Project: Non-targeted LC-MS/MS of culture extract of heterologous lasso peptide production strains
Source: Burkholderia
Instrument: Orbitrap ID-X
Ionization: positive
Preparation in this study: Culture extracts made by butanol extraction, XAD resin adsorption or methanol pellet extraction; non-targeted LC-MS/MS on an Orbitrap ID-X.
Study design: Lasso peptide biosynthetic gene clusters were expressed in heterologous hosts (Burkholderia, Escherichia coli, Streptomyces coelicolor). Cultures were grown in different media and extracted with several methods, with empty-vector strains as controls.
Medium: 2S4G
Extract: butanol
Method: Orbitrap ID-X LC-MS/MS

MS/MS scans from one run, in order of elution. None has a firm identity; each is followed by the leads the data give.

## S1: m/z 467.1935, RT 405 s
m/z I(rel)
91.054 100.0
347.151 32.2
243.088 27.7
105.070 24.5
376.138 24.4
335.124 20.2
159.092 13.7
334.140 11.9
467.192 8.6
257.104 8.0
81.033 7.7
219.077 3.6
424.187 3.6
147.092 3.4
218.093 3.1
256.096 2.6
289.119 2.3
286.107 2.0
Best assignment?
Ion C24H27N4O6+, likely [M+H]+ of C24H26N4O6; structure open. Likely class: Pteridines and derivatives. (p = 0.85).
Candidates for C24H26N4O6 [M+H]+, with the chance of each: Cc1cc2nc3c(=O)n(Cc4ccccc4)c(=O)nc-3n(CC(O)C(O)C(O)CO)c2cc1C (30%); not listed (70%)
Annotated peaks: 467.192 = C24H27N4O6+ (precursor); 376.138 = C17H20N4O6+•; 347.151 = C20H19N4O2+; 335.124 = C16H19N2O6+; 334.140 = C16H20N3O5+; 257.104 = C13H13N4O2+; 243.088 = C12H11N4O2+; 159.092 = C10H11N2+; 105.070 = C8H9+; 91.054 = C7H7+; 81.033 = C5H5O+

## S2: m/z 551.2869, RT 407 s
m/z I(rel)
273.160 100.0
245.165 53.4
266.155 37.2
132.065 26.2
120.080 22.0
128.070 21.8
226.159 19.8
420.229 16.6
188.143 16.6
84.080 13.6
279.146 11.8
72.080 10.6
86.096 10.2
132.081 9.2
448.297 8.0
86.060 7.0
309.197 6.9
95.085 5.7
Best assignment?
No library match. Tentative formulas, best first: C30H39N4O6+ 0.10. By mass alone: 132.081 C9H10N+, 132.065 C5H10NO3+, 128.070 C6H10NO2+, 120.080 C8H10N+, 95.085 C7H11+, 86.096 C5H12N+, 86.060 C4H8NO+, 84.080 C5H10N+, 72.080 C4H10N+.

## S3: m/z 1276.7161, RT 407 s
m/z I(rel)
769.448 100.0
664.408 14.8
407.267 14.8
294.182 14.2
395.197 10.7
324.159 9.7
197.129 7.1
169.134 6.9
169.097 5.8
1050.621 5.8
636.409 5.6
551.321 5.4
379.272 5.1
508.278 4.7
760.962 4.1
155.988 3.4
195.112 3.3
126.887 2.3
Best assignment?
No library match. No formula scored well. By mass alone: 169.134 C9H17N2O+, 169.097 C8H13N2O2+.

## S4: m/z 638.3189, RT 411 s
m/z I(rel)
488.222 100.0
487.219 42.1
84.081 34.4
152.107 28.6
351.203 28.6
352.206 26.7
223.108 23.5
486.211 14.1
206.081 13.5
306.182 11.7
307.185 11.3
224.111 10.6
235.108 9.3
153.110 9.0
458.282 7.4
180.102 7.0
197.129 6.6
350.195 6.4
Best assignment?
Ion C33H44N5O8+, likely [M+H]+ of C33H43N5O8; structure open. A better scan would help confirm this. (p = 0.76).
Annotated peaks: 488.222 = C31H28N4O2+•; 487.219 = C24H31N4O7+; 352.206 = C26H26N+; 306.182 = C16H24N3O3+; 235.108 = C12H15N2O3+; 223.108 = C11H15N2O3+; 206.081 = C11H12NO3+; 197.129 = C10H17N2O2+; 180.102 = C10H14NO2+; 152.107 = C9H14NO+; 84.081 = C5H10N+

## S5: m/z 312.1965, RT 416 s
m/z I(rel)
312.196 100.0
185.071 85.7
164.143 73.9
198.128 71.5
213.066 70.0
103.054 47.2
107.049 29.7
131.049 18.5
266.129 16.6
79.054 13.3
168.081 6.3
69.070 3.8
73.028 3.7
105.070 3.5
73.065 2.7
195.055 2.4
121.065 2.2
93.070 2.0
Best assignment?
Best ion formula, uncertain: C20H26NO2+. (p = 0.51).
Annotated peaks: 312.196 = C20H26NO2+ (precursor); 198.128 = C14H16N+; 168.081 = C12H10N+; 164.143 = C11H18N+; 131.049 = C9H7O+; 107.049 = C7H7O+; 105.070 = C8H9+; 103.054 = C8H7+; 79.054 = C6H7+; 73.028 = C3H5O2+; 69.070 = C5H9+

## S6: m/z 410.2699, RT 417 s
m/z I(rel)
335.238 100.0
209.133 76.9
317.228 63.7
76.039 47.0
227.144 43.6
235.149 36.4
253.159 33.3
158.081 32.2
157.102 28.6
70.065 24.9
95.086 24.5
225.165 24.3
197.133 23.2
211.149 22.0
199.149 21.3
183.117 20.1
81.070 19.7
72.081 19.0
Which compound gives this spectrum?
Best ion formula, uncertain: C26H36NO3+. (p = 0.77).
Annotated peaks: 335.238 = C24H31O+ (loss of C2H5NO2); 253.159 = C18H21O+; 227.144 = C16H19O+; 225.165 = C17H21+; 209.133 = C16H17+; 199.149 = C15H19+; 197.133 = C15H17+; 183.117 = C14H15+; 158.081 = C7H12NO3+; 157.102 = C12H13+; 95.086 = C7H11+; 81.070 = C6H9+; 76.039 = C2H6NO2+; 72.081 = C4H10N+; 70.065 = C4H8N+

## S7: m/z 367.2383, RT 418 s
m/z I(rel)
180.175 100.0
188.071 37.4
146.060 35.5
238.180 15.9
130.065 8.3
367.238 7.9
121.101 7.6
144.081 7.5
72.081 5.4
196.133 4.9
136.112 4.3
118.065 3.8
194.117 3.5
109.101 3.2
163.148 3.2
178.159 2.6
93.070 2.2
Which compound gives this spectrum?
Ion C23H31N2O2+, likely [M+H]+ of C23H30N2O2; structure open. (p = 0.82).
Annotated peaks: 367.238 = C23H31N2O2+ (precursor); 238.180 = C14H24NO2+; 196.133 = C11H18NO2+; 188.071 = C11H10NO2+; 180.175 = C12H22N+; 146.060 = C9H8NO+; 144.081 = C10H10N+; 136.112 = C9H14N+; 130.065 = C9H8N+; 121.101 = C9H13+; 72.081 = C4H10N+

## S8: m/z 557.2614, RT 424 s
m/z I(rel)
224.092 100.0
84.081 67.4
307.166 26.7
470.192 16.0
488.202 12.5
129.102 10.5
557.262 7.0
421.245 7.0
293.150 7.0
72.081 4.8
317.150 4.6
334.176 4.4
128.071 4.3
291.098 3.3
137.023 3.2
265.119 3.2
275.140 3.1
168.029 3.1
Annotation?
Ion C28H37N4O8+, likely [M+H]+ of C28H36N4O8; structure open. (p = 0.82).
Annotated peaks: 557.262 = C28H37N4O8+ (precursor); 488.202 = C24H30N3O8+ (loss of C4H7N); 470.192 = C24H28N3O7+ (loss of C4H9NO); 421.245 = C21H33N4O5+; 334.176 = C17H24N3O4+; 317.150 = C17H21N2O4+; 307.166 = C16H23N2O4+; 293.150 = C15H21N2O4+; 224.092 = C11H14NO4+; 129.102 = C6H13N2O+; 128.071 = C6H10NO2+; 84.081 = C5H10N+; 72.081 = C4H10N+

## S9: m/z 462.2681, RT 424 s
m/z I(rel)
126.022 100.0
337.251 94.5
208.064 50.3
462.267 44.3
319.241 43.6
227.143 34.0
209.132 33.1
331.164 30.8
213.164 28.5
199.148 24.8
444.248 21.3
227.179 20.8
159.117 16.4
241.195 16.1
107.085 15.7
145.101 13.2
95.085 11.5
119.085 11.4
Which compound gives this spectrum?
Best ion formula, uncertain: C26H40NO4S+. (p = 0.64).
Annotated peaks: 462.267 = C26H40NO4S+ (precursor); 337.251 = C24H33O+; 319.241 = C24H31+; 241.195 = C18H25+; 227.179 = C17H23+; 227.143 = C16H19O+; 213.164 = C16H21+; 209.132 = C16H17+; 208.064 = C7H14NO4S+; 199.148 = C15H19+; 159.117 = C12H15+; 145.101 = C11H13+; 126.022 = C2H8NO3S+; 119.085 = C9H11+; 107.085 = C8H11+; 95.085 = C7H11+

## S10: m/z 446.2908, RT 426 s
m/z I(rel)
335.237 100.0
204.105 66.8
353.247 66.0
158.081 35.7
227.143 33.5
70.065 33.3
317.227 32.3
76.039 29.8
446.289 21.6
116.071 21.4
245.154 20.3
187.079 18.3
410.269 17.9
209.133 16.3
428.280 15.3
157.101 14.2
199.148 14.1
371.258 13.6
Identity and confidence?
Tentatively 7-oxo-glycodeoxycholate, CC(CCC(=O)NCC(=O)O)C1CCC2C3C(=O)CC4CC(O)CCC4(C)C3CC(O)C12C or a related isomer (C26H41NO6, [M+H-H2O]+). Likely class: Steroids and steroid derivatives. (p = 0.51).
Candidates for C26H41NO6 [M+H-H2O]+, with the chance of each: 7-oxo-glycodeoxycholate, CC(CCC(=O)NCC(=O)O)C1CCC2C3C(=O)CC4CC(O)CCC4(C)C3CC(O)C12C (40%); not listed (60%)
Annotated peaks: 446.289 = C26H40NO5+ (precursor); 428.280 = C26H38NO4+ (loss of H2O); 410.269 = C26H36NO3+ (loss of 2 H2O); 371.258 = C24H35O3+ (loss of C2H5NO2); 353.247 = C24H33O2+ (loss of C2H7NO3); 335.237 = C24H31O+; 317.227 = C24H29+; 245.154 = C16H21O2+; 227.143 = C16H19O+; 209.133 = C16H17+; 199.148 = C15H19+; 158.081 = C7H12NO3+; 157.101 = C12H13+; 116.071 = C5H10NO2+; 76.039 = C2H6NO2+; 70.065 = C4H8N+

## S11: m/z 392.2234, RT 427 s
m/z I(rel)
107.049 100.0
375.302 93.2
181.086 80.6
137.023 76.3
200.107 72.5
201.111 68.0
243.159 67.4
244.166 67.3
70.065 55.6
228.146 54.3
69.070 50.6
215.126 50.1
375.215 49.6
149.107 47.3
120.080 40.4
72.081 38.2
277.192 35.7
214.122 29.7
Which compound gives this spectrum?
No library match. No formula scored well. By mass alone: 149.107 C9H13N2+, 120.080 C8H10N+, 72.081 C4H10N+, 70.065 C4H8N+, 69.070 C5H9+.

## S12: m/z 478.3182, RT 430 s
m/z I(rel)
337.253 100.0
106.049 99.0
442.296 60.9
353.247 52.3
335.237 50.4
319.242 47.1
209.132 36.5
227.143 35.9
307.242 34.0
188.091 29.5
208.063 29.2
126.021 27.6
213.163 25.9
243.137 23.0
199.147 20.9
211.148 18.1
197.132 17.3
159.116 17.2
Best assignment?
[M+H-H2O]+ of C27H45NO7; probably Ser-CA, CC(CCC(=O)NC(CO)C(=O)O)C1CCC2C3C(O)CC4CC(O)CCC4(C)C3CC(O)C12C or a near isomer. Likely class: Steroids and steroid derivatives. (p = 0.90).
Candidates for C27H45NO7 [M+H-H2O]+, with the chance of each: Ser-CA, CC(CCC(=O)NC(CO)C(=O)O)C1CCC2C3C(O)CC4CC(O)CCC4(C)C3CC(O)C12C (11%); not listed (89%)
Annotated peaks: 442.296 = C27H40NO4+ (loss of 2 H2O); 353.247 = C24H33O2+; 337.253 = C24H33O+; 335.237 = C24H31O+; 319.242 = C24H31+; 243.137 = C16H19O2+; 227.143 = C16H19O+; 213.163 = C16H21+; 211.148 = C16H19+; 209.132 = C16H17+; 199.147 = C15H19+; 197.132 = C15H17+; 188.091 = C8H14NO4+; 159.116 = C12H15+; 106.049 = C3H8NO3+

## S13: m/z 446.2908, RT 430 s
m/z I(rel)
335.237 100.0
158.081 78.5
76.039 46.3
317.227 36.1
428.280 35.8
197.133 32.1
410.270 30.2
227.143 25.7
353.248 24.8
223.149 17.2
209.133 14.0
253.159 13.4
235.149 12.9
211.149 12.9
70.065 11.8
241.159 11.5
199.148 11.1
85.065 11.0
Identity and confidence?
Tentatively 7-oxo-glycodeoxycholate, CC(CCC(=O)NCC(=O)O)C1CCC2C3C(=O)CC4CC(O)CCC4(C)C3CC(O)C12C or a related isomer (C26H41NO6, [M+H-H2O]+). Likely class: Steroids and steroid derivatives. (p = 0.52).
Candidates for C26H41NO6 [M+H-H2O]+, with the chance of each: 7-oxo-glycodeoxycholate, CC(CCC(=O)NCC(=O)O)C1CCC2C3C(=O)CC4CC(O)CCC4(C)C3CC(O)C12C (42%); not listed (58%)
Annotated peaks: 428.280 = C26H38NO4+ (loss of H2O); 410.270 = C26H36NO3+ (loss of 2 H2O); 353.248 = C24H33O2+ (loss of C2H7NO3); 335.237 = C24H31O+; 317.227 = C24H29+; 253.159 = C18H21O+; 241.159 = C17H21O+; 235.149 = C18H19+; 227.143 = C16H19O+; 223.149 = C17H19+; 211.149 = C16H19+; 209.133 = C16H17+; 199.148 = C15H19+; 197.133 = C15H17+; 158.081 = C7H12NO3+; 85.065 = C5H9O+; 76.039 = C2H6NO2+; 70.065 = C4H8N+

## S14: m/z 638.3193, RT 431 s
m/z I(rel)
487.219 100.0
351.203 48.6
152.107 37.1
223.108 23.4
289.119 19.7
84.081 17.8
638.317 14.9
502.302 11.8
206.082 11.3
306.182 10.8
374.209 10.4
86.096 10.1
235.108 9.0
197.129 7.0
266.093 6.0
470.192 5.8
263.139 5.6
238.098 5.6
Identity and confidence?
Ion C33H44N5O8+, likely [M+H]+ of C33H43N5O8; structure open. (p = 0.84).
Annotated peaks: 638.317 = C33H44N5O8+ (precursor); 502.302 = C26H40N5O5+; 487.219 = C24H31N4O7+; 470.192 = C24H28N3O7+; 351.203 = C17H27N4O4+; 306.182 = C16H24N3O3+; 289.119 = C15H17N2O4+; 266.093 = C15H12N3O2+; 263.139 = C14H19N2O3+; 238.098 = C14H12N3O+; 235.108 = C12H15N2O3+; 223.108 = C11H15N2O3+; 206.082 = C11H12NO3+; 197.129 = C10H17N2O2+; 152.107 = C9H14NO+; 86.096 = C5H12N+; 84.081 = C5H10N+

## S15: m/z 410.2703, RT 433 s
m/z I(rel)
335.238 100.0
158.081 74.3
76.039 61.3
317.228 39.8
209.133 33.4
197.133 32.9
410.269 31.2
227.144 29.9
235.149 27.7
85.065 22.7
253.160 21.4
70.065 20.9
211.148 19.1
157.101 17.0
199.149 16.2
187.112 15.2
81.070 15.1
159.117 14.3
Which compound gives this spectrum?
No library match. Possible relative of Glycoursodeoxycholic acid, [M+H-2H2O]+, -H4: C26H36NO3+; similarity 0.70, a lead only. Tentative formulas, best first: C26H36NO3+ 0.85. If right, neutral C26H35NO3, [M+H]+. If C26H36NO3+: fragment formulas: 335.238 C24H31O+, 317.228 C24H29+, 253.160 C18H21O+, 235.149 C18H19+, 227.144 C16H19O+, 211.148 C16H19+, 209.133 C16H17+, 199.149 C15H19+, 197.133 C15H17+, 187.112 C13H15O+, 159.117 C12H15+, 158.081 C7H12NO3+, 157.101 C12H13+, 85.065 C5H9O+, 81.070 C6H9+, 76.039 C2H6NO2+, 70.065 C4H8N+. Mass differences fit C2H5NO2 to 335.238.
